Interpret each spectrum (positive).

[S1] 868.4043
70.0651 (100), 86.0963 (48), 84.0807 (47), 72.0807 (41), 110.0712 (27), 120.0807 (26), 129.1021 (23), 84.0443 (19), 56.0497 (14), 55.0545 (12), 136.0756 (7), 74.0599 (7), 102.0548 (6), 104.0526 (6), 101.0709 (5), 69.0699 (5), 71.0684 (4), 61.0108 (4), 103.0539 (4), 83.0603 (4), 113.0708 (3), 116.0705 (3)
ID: Fragments with one fitting formula: 136.0756 C8H10NO+, 110.0712 C5H8N3+, 102.0548 C4H8NO2+, 101.0709 C4H9N2O+, 86.0963 C5H12N+, 84.0807 C5H10N+, 84.0443 C4H6NO+, 74.0599 C3H8NO+, 72.0807 C4H10N+, 70.0651 C4H8N+, 56.0497 C3H6N+, 55.0545 C4H7+. No formula scored well. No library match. It comes off at 312 s.

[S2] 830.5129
70.0651 (100, C4H8N+), 86.0963 (51, C5H12N+), 84.0807 (46, C5H10N+), 72.0807 (38, C4H10N+), 120.0808 (30), 129.1022 (23), 110.0713 (22, C5H8N3+), 84.0443 (20, C4H6NO+), 56.0497 (14, C3H6N+), 55.0545 (10, C4H7+), 136.0756 (8, C8H10NO+), 74.0600 (7, C3H8NO+), 102.0549 (6, C4H8NO2+), 101.0710 (6, C4H9N2O+), 104.0527 (6), 69.0699 (5, C5H9+), 71.0684 (5), 103.0538 (4, C8H7+), 116.0705 (4), 83.0603 (4), 61.0108 (4), 87.0552 (4)
ID: Best ion formula, uncertain: C41H68N9O9+. This ion alone may not settle the call. It comes off at 311 s.

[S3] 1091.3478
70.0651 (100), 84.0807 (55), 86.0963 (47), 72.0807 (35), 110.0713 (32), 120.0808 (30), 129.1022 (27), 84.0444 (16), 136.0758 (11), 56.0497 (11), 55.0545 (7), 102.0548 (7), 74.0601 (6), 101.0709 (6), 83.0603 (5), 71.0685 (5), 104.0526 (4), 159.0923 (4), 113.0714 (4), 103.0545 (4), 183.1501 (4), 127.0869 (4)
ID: Fragments with one fitting formula: 136.0758 C8H10NO+, 110.0713 C5H8N3+, 102.0548 C4H8NO2+, 101.0709 C4H9N2O+, 86.0963 C5H12N+, 84.0807 C5H10N+, 84.0444 C4H6NO+, 74.0601 C3H8NO+, 72.0807 C4H10N+, 70.0651 C4H8N+, 56.0497 C3H6N+, 55.0545 C4H7+. No formula scored well. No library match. It comes off at 312 s.

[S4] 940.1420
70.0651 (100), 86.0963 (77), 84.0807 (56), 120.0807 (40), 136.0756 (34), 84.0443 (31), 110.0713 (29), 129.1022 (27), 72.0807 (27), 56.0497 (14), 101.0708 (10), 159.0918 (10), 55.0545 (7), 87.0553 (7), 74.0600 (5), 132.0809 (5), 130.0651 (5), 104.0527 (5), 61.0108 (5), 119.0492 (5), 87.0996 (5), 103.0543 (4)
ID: Fragments with one fitting formula: 159.0918 C10H11N2+, 136.0756 C8H10NO+, 132.0809 C9H10N+, 130.0651 C9H8N+, 110.0713 C5H8N3+, 101.0708 C4H9N2O+, 87.0553 C3H7N2O+, 86.0963 C5H12N+, 84.0807 C5H10N+, 84.0443 C4H6NO+, 74.0600 C3H8NO+, 72.0807 C4H10N+, 70.0651 C4H8N+, 56.0497 C3H6N+, 55.0545 C4H7+. No formula scored well. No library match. It comes off at 312 s.

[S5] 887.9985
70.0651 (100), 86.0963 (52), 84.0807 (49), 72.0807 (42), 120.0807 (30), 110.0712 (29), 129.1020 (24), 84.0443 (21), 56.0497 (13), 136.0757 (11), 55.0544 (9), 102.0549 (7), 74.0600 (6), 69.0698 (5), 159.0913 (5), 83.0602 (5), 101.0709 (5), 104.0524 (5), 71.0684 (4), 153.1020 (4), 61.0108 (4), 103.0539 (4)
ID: Fragments with one fitting formula: 159.0913 C10H11N2+, 136.0757 C8H10NO+, 110.0712 C5H8N3+, 102.0549 C4H8NO2+, 86.0963 C5H12N+, 84.0807 C5H10N+, 84.0443 C4H6NO+, 83.0602 C4H7N2+, 74.0600 C3H8NO+, 72.0807 C4H10N+, 70.0651 C4H8N+, 69.0698 C5H9+, 56.0497 C3H6N+, 55.0544 C4H7+. No formula scored well. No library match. It comes off at 312 s.

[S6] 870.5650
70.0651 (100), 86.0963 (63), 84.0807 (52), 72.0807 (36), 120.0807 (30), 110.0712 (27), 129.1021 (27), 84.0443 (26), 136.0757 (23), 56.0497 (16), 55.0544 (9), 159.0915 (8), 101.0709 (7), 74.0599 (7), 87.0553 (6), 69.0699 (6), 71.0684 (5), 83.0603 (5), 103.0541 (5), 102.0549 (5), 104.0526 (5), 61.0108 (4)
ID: Fragments with one fitting formula: 159.0915 C10H11N2+, 136.0757 C8H10NO+, 110.0712 C5H8N3+, 101.0709 C4H9N2O+, 87.0553 C3H7N2O+, 86.0963 C5H12N+, 84.0807 C5H10N+, 84.0443 C4H6NO+, 74.0599 C3H8NO+, 72.0807 C4H10N+, 70.0651 C4H8N+, 69.0699 C5H9+, 56.0497 C3H6N+, 55.0544 C4H7+. No formula scored well. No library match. It comes off at 311 s.

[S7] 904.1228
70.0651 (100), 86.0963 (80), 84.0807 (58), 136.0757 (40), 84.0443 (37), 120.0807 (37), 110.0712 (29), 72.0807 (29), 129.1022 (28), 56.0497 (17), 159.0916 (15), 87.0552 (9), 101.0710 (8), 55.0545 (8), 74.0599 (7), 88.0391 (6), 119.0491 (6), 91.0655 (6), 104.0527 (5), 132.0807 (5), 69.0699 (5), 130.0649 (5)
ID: Fragments with one fitting formula: 159.0916 C10H11N2+, 136.0757 C8H10NO+, 132.0807 C9H10N+, 130.0649 C9H8N+, 110.0712 C5H8N3+, 101.0710 C4H9N2O+, 88.0391 C3H6NO2+, 87.0552 C3H7N2O+, 86.0963 C5H12N+, 84.0807 C5H10N+, 84.0443 C4H6NO+, 74.0599 C3H8NO+, 72.0807 C4H10N+, 70.0651 C4H8N+, 69.0699 C5H9+, 56.0497 C3H6N+, 55.0545 C4H7+. No formula scored well. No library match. It comes off at 313 s.

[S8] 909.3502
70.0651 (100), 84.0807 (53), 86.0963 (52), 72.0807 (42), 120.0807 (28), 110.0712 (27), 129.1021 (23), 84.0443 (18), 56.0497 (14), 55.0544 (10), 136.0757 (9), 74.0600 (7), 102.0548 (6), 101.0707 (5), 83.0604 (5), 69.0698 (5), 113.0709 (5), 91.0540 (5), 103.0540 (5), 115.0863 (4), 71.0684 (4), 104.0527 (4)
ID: Fragments with one fitting formula: 136.0757 C8H10NO+, 110.0712 C5H8N3+, 102.0548 C4H8NO2+, 101.0707 C4H9N2O+, 86.0963 C5H12N+, 84.0807 C5H10N+, 84.0443 C4H6NO+, 74.0600 C3H8NO+, 72.0807 C4H10N+, 70.0651 C4H8N+, 56.0497 C3H6N+, 55.0544 C4H7+. No formula scored well. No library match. It comes off at 312 s.

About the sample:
Species: Mus musculus
MS platform: Q Exactive
This injection: extract: 70% methanol; material: liver; genotype: wild type
Study: BAAT knockout mouse metabolome
